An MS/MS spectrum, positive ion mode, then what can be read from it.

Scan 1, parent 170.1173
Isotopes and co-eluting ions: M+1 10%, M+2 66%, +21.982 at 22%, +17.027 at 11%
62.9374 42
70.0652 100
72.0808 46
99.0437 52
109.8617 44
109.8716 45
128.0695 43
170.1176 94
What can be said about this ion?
The ion is C9H16NO2+. A better scan would help confirm this. Confidence 0.98. RT = 17.6 min Collision energy 50.
Peak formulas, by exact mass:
  170.1176 C9H16NO2+ precursor
  99.0437 C5H7O2+ (C4H9N lost)
  72.0808 C4H10N+ (C5H6O2 lost)
  70.0652 C4H8N+

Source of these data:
Organism: Escherichia coli
Instrument: Thermo Orbitrap Exploris 240
Treatment: untreated growth control
Time: 0 h
Strain: clinical isolate
Material: culture supernatant
Dataset: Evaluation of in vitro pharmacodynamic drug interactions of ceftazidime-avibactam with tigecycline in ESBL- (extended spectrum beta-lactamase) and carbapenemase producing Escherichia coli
